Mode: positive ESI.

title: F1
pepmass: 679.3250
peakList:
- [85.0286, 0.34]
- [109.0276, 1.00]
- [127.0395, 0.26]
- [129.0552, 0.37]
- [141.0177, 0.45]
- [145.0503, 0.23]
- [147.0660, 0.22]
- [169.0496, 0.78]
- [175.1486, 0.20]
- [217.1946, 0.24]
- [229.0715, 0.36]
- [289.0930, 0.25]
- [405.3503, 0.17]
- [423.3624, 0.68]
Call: Small ions: 85.0286 C4H5O2+. No confident formula. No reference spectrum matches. Retention time: 373 s.

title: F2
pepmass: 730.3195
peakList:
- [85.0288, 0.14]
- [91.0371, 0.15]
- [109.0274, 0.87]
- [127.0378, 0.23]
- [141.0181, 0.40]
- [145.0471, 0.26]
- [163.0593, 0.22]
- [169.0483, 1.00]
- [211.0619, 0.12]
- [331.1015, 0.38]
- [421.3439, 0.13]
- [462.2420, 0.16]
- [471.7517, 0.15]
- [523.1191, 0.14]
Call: Small ions: 141.0181 C6H5O4+, 85.0288 C4H5O2+. No confident formula. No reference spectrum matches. Retention time: 323 s.

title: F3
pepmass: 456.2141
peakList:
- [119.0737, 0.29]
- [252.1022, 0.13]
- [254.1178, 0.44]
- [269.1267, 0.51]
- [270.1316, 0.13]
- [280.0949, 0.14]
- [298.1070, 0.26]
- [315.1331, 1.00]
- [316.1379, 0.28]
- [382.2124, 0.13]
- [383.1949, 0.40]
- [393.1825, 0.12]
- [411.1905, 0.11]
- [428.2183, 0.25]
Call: Tentatively Renieramide, CC(C)CC1NC(=O)C(N)Cc2ccc(O)c(c2)Oc2ccc(cc2)CC(C(=O)O)NC1=O or a related isomer (C24H29N3O6, [M+H]+). Likely class: Carboxylic acids and derivatives. Confidence 0.51. Retention time: 198 s.
Candidates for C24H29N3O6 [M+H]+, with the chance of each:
  Renieramide, CC(C)CC1NC(=O)C(N)Cc2ccc(O)c(c2)Oc2ccc(cc2)CC(C(=O)O)NC1=O, p=35%
  CCC(C)C1NC(=O)C(N)Cc2ccc(O)c(c2)Oc2ccc(cc2)CC(C(=O)O)NC1=O (in silico), p=7%
  not listed, p=58%
Peak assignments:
  428.2183: C23H30N3O5+ loss of CO
  411.1905: C23H27N2O5+ loss of CH3NO
  383.1949: C22H27N2O4+ loss of C2H3NO2
  315.1331: C17H19N2O4+ loss of C7H11NO2
  298.1070: C17H16NO4+ loss of C7H14N2O2
  280.0949: C17H14NO3+ loss of C7H16N2O3
  269.1267: C16H17N2O2+ loss of C8H13NO4
  254.1178: C16H16NO2+
  252.1022: C16H14NO2+

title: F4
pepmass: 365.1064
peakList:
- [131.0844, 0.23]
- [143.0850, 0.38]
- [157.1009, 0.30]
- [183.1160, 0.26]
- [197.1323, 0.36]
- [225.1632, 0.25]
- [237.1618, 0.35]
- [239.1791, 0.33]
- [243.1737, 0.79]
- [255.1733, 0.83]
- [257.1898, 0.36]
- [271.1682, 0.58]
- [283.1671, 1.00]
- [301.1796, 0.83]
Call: Small ions: 157.1009 C12H13+, 143.0850 C11H11+, 131.0844 C10H11+. No confident formula. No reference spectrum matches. Retention time: 241 s.

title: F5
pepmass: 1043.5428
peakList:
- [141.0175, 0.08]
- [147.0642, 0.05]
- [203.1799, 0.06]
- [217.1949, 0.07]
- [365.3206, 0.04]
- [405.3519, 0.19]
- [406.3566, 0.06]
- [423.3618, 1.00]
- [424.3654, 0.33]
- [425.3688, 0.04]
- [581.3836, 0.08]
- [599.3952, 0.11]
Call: Ion C52H83O21+, likely [M+H]+ of C52H82O21; structure open. Confidence 0.75. Retention time: 350 s.
Peak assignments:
  599.3952: C29H59O12+
  423.3618: C30H47O+
  405.3519: C30H45+
  365.3206: C27H41+
  217.1949: C16H25+
  147.0642: C6H11O4+
  141.0175: C6H5O4+

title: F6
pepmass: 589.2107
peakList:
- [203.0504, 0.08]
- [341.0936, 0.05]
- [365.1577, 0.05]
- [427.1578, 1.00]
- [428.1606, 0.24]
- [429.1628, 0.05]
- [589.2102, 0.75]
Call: Ion C24H38NaO15+, likely [M+Na]+ of C24H38O15; structure open. Confidence 0.76. Retention time: 217 s.
Candidates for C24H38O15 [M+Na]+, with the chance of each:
  CC(=CC=CCC(C)C(O)CC(=O)O)C(=O)OCC1OC(OC2(CO)OC(CO)C(O)C2O)C(O)C(O)C1O, p=13%
  not listed, p=87%
Peak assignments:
  589.2102: precursor
  365.1577: C19H25O7+
  203.0504: C6H12NaO6+

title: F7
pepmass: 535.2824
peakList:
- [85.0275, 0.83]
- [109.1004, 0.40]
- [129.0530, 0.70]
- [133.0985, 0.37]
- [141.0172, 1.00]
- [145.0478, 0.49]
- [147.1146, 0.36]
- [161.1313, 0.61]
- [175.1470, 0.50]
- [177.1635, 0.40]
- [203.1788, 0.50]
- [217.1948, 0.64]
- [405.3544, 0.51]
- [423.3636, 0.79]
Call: Small ions: 161.1313 C12H17+, 109.1004 C8H13+, 85.0275 C4H5O2+. No confident formula. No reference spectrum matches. Retention time: 365 s.

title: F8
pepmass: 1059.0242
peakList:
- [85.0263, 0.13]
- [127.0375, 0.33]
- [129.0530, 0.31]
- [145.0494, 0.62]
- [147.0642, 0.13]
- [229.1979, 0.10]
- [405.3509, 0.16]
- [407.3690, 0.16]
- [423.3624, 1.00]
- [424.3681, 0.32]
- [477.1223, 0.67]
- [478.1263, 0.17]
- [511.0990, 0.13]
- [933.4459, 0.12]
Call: No confident formula. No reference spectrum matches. Retention time: 372 s.

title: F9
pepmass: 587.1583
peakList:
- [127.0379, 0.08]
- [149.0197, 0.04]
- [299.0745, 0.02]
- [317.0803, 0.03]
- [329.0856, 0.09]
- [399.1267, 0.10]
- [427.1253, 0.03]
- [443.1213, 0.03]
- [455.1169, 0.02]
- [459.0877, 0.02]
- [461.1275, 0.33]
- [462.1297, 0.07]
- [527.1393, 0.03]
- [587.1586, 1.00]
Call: Tentatively Cc1occc(=O)c1OC1OC(COC(=O)CC(C)(O)CC(=O)O)C(O)C(O)C1OC1OCC(O)(CO)C1O or a related isomer (C23H32O16, [M+Na]+). Likely class: Saccharolipids. Confidence 0.67. Retention time: 187 s.
Candidates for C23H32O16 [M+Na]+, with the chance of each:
  Cc1occc(=O)c1OC1OC(COC(=O)CC(C)(O)CC(=O)O)C(O)C(O)C1OC1OCC(O)(CO)C1O, p=67%
  not listed, p=33%
Peak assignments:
  587.1586: precursor
  527.1393: C23H27O14+ loss of H5NaO2
  461.1275: C19H25O13+ loss of C4H7NaO3
  455.1169: C20H23O12+ loss of C3H9NaO4
  427.1253: C12H27O16+ loss of C11H5Na
  399.1267: C18H23O10+ loss of C5H9NaO6
  329.0856: C14H17O9+
  317.0803: C20H13O4+
  299.0745: C13H15O8+
  149.0197: C6H6NaO3+
  127.0379: C6H7O3+

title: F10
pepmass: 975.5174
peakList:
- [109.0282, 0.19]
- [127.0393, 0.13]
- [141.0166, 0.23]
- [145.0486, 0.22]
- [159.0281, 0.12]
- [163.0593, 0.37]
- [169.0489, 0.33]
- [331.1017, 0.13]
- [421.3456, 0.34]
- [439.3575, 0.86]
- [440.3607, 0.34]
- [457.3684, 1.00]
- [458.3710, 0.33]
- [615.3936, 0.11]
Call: Ion C48H79O20+, likely [M+H]+ of C48H78O20; structure open. Confidence 0.96. Retention time: 322 s.
Peak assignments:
  615.3936: C29H59O13+
  439.3575: C30H47O2+
  421.3456: C30H45O+
  331.1017: C14H19O9+
  169.0489: C8H9O4+
  163.0593: C6H11O5+
  159.0281: C6H7O5+
  145.0486: C6H9O4+
  141.0166: C6H5O4+
  127.0393: C6H7O3+
  109.0282: C6H5O2+

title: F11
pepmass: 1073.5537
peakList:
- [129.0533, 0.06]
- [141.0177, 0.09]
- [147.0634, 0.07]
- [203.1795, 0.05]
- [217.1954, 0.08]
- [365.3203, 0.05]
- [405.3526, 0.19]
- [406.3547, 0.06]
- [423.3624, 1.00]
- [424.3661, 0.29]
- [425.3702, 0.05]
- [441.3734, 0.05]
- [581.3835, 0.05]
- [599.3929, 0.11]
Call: Ion C53H85O22+, likely [M+H]+ of C53H84O22; structure open. Confidence 0.82. Retention time: 343 s.
Peak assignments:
  599.3929: C36H55O7+
  423.3624: C30H47O+
  365.3203: C27H41+
  203.1795: C15H23+
  141.0177: C6H5O4+
  129.0533: C6H9O3+

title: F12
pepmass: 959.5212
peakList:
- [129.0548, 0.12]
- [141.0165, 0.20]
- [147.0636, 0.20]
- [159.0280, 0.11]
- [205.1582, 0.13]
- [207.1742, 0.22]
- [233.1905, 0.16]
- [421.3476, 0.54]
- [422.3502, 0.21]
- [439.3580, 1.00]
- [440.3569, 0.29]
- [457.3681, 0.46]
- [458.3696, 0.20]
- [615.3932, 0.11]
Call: Ion formula C48H79O19+; adduct and structure open. Retention time: 298 s.

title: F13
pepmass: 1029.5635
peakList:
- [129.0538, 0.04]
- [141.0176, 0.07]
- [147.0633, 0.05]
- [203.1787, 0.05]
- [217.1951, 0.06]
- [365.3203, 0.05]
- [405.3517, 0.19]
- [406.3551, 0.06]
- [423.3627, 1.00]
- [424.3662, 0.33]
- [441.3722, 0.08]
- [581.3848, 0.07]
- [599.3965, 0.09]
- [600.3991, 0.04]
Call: Ion C52H85O20+, likely [M+H]+ of C52H84O20; structure open. Retention time: 360 s.

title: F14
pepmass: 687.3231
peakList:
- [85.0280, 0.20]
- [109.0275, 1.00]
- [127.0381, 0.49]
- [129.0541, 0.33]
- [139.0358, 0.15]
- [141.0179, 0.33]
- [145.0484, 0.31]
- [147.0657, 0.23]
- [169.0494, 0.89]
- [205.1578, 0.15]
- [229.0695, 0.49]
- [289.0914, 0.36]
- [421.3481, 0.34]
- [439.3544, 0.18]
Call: Small ions: 141.0179 C6H5O4+, 85.0280 C4H5O2+. No confident formula. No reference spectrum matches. Retention time: 329 s.

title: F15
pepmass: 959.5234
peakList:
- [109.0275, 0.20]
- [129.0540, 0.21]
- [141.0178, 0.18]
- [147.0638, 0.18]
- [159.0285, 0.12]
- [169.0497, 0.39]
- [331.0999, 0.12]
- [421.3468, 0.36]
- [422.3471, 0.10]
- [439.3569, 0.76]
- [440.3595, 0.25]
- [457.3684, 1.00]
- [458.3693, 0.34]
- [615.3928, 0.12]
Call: Ion formula C48H79O19+; adduct and structure open. Confidence 0.92. Retention time: 326 s.
Peak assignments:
  615.3928: C29H59O13+
  439.3569: C30H47O2+
  421.3468: C30H45O+
  331.0999: C14H19O9+
  159.0285: C6H7O5+
  147.0638: C6H11O4+
  141.0178: C6H5O4+
  129.0540: C6H9O3+
  109.0275: C6H5O2+

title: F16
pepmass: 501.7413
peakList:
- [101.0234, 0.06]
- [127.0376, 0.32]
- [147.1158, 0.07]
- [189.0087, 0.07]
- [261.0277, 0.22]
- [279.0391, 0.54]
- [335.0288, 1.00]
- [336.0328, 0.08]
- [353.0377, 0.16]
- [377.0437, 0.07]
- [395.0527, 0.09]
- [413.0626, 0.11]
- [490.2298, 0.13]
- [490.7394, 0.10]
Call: Small ions: 147.1158 C11H15+, 101.0234 C4H5O3+. No confident formula. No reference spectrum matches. Retention time: 375 s.

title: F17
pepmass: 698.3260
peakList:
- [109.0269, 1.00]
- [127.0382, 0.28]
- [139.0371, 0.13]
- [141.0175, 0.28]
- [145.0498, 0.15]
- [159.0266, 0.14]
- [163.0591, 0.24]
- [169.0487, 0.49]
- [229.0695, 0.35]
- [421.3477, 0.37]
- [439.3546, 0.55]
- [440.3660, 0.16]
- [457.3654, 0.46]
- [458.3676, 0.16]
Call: No confident formula. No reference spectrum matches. Retention time: 306 s.

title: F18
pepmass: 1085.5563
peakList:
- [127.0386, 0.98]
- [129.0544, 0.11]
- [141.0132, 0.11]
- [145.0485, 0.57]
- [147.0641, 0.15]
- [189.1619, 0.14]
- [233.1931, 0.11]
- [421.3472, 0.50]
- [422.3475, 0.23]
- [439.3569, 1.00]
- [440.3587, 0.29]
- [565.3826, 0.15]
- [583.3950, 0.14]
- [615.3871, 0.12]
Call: Tentatively CC1=C(O)C(=O)CC(OC2CC(C)(C)CC3C4=CCC5C6(C)CCC(OC7OC(C(=O)O)C(O)C(O)C7OC7OC(CO)C(O)C(O)C7OC7OC(CO)C(O)C(O)C7O)C(C)(CO)C6CCC5(C)C4(C)CCC23C)O1 or a related isomer (C54H84O22, [M+H]+). Confidence 0.51. Retention time: 318 s.
Peak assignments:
  615.3871: C36H55O8+
  439.3569: C30H47O2+
  189.1619: C14H21+
  147.0641: C6H11O4+
  145.0485: C6H9O4+
  129.0544: C6H9O3+
  127.0386: C6H7O3+

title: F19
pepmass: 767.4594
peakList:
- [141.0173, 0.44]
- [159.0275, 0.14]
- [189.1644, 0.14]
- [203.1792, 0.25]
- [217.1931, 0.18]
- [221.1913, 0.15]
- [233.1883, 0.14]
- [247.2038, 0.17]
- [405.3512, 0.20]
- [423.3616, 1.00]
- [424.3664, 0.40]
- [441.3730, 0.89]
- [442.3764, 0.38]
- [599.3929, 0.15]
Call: [M+H]+ of C41H66O13; probably Soyasaponin IV, CC1(C)CC(O)C2(C)CCC3(C)C(=CCC4C5(C)CCC(OC6OC(C(=O)O)C(O)C(O)C6OC6OCC(O)C(O)C6O)C(C)(CO)C5CCC43C)C2C1 or a near isomer. Confidence 0.85. Retention time: 357 s.
Candidates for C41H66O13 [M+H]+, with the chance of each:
  Soyasaponin IV, CC1(C)CC(O)C2(C)CCC3(C)C(=CCC4C5(C)CCC(OC6OC(C(=O)O)C(O)C(O)C6OC6OCC(O)C(O)C6O)C(C)(CO)C5CCC43C)C2C1, p=31%
  CC1(C)CC(O)C2(C)CCC3(C)C(=CCC4C5(C)CCC(OC6OC(C(=O)O)C(O)C(O)C6OC6OC(CO)C(O)C6O)C(C)(CO)C5CCC43C)C2C1, p=5%
  not listed, p=64%
Peak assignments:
  599.3929: C36H55O7+ loss of C5H12O6
  441.3730: C30H49O2+
  423.3616: C30H47O+
  405.3512: C30H45+
  247.2038: C17H27O+
  233.1883: C16H25O+
  217.1931: C16H25+
  203.1792: C15H23+
  159.0275: C6H7O5+
  141.0173: C6H5O4+

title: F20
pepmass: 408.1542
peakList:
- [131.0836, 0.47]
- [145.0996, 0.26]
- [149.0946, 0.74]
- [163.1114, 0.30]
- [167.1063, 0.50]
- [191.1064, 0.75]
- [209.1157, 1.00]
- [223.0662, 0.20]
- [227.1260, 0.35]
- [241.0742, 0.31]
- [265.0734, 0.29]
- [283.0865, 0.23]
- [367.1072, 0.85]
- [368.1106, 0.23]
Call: Small ions: 163.1114 C11H15O+, 145.0996 C11H13+. No confident formula. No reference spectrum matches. Retention time: 190 s.

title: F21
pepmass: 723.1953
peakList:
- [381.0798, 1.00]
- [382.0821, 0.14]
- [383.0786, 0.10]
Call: Tentative formulas, best first: C29H39O21+ 0.13; C36H35O16+ 0.09. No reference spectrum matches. Retention time: 19 s.

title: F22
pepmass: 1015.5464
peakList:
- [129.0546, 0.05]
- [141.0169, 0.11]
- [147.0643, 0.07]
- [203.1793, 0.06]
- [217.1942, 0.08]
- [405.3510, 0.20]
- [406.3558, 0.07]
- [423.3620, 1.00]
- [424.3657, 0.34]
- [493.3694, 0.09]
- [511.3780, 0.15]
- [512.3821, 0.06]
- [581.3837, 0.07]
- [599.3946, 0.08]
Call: Ion C51H83O20+, likely [M+H]+ of C51H82O20; structure open. Confidence 0.90. Retention time: 350 s.
Peak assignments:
  511.3780: C33H51O4+
  493.3694: C26H53O8+
  423.3620: C30H47O+
  405.3510: C30H45+
  217.1942: C16H25+
  203.1793: C15H23+
  147.0643: C6H11O4+
  141.0169: C6H5O4+
  129.0546: C6H9O3+

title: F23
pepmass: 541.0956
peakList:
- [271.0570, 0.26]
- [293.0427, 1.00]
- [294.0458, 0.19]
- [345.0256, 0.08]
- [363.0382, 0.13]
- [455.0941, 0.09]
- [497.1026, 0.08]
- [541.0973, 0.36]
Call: [M+Na]+ of C24H22O13; probably Malonylgenistin, O=C(O)CC(=O)OCC1OC(Oc2cc(O)c3c(=O)c(-c4ccc(O)cc4)coc3c2)C(O)C(O)C1O or a near isomer. Confidence 0.75. Retention time: 254 s.
Candidates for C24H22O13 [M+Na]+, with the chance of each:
  Malonylgenistin, O=C(O)CC(=O)OCC1OC(Oc2cc(O)c3c(=O)c(-c4ccc(O)cc4)coc3c2)C(O)C(O)C1O, p=23%
  O=C(O)CC(=O)OCC1OC(Oc2cc(O)c3c(=O)cc(-c4ccc(O)cc4)oc3c2)C(O)C(O)C1O, p=16%
  not listed, p=61%
Peak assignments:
  541.0973: precursor
  497.1026: C23H22NaO11+ loss of CO2
  293.0427: C17H9O5+
  271.0570: C13H12NaO5+

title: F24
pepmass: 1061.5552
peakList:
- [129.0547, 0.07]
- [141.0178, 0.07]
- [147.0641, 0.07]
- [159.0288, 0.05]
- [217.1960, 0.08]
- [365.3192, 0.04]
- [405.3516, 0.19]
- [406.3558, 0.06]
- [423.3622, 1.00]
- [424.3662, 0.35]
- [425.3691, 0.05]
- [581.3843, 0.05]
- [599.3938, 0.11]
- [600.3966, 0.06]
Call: Ion C52H85O22+, likely [M+H]+ of C52H84O22; structure open. Confidence 0.84. Retention time: 359 s.
Peak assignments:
  423.3622: C30H47O+
  405.3516: C30H45+
  365.3192: C27H41+
  159.0288: C6H7O5+
  147.0641: C6H11O4+
  141.0178: C6H5O4+
  129.0547: C6H9O3+

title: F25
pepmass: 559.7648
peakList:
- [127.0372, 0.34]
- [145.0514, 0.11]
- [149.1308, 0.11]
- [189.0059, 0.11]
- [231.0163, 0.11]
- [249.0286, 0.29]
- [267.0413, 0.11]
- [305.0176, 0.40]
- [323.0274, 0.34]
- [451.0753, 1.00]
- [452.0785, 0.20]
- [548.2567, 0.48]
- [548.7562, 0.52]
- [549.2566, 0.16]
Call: No confident formula. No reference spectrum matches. Retention time: 370 s.

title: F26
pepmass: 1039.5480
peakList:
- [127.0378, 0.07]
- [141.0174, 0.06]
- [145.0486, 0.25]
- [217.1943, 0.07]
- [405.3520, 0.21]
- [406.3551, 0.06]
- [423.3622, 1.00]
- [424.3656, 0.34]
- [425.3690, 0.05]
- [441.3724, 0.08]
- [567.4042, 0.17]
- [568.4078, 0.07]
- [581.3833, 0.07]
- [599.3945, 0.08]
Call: [M+H]+ of C53H82O20; probably 3-Rha(1-2)Ara(1-2)GluA-22-DDMP Soyasaponenol B (NMR), CC1=C(O)C(=O)CC(OC2CC(C)(C)CC3C4=CCC5C6(C)CCC(OC7OC(C(=O)O)C(O)C(O)C7OC7OCC(O)C(O)C7OC7OC(C)C(O)C(O)C7O)C(C)(CO)C6CCC5(C)C4(C)CCC23C)O1 or a near isomer. Likely class: Organooxygen compounds. Confidence 0.80. Retention time: 370 s.
Candidates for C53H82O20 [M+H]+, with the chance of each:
  3-Rha(1-2)Ara(1-2)GluA-22-DDMP Soyasaponenol B (NMR), CC1=C(O)C(=O)CC(OC2CC(C)(C)CC3C4=CCC5C6(C)CCC(OC7OC(C(=O)O)C(O)C(O)C7OC7OCC(O)C(O)C7OC7OC(C)C(O)C(O)C7O)C(C)(CO)C6CCC5(C)C4(C)CCC23C)O1, p=80%
  not listed, p=20%
Peak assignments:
  441.3724: C30H49O2+
  423.3622: C30H47O+
  405.3520: C30H45+
  217.1943: C16H25+
  145.0486: C6H9O4+
  141.0174: C6H5O4+
  127.0378: C6H7O3+

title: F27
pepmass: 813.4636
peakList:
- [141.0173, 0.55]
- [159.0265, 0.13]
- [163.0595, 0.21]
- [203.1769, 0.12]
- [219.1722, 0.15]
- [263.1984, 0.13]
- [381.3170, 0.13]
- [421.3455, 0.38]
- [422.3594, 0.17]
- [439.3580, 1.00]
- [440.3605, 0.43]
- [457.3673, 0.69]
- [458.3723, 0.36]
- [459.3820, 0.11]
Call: Ion formula C42H69O15+; adduct and structure open. Confidence 0.96. Retention time: 333 s.
Peak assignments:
  459.3820: C30H51O3+
  458.3723: C30H50O3+•
  457.3673: C30H49O3+
  421.3455: C30H45O+
  263.1984: C17H27O2+
  219.1722: C15H23O+
  163.0595: C6H11O5+
  141.0173: C6H5O4+

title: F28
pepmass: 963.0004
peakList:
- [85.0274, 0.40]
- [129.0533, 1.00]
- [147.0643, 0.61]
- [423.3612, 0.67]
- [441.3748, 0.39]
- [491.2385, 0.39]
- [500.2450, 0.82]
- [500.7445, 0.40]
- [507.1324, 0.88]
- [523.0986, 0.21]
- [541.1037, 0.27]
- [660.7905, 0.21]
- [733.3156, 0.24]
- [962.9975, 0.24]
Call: Small ions: 85.0274 C4H5O2+. No confident formula. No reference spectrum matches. Retention time: 348 s.

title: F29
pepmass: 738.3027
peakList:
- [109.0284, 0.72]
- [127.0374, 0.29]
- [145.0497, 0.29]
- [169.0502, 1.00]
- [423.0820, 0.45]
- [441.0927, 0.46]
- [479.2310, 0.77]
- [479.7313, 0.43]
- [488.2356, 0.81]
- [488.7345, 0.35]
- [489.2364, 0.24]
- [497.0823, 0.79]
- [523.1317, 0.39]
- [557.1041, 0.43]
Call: Small ions: 109.0284 C6H5O2+. No confident formula. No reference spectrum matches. Retention time: 323 s.

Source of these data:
Source given for the study: food metagenome
Instrument: maXis
Preparation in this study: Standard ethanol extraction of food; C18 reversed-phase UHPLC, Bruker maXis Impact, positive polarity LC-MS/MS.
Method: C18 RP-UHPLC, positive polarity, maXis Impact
Extract: ethanol
Material: food
Study: GFOP - Food - Plate9 complex
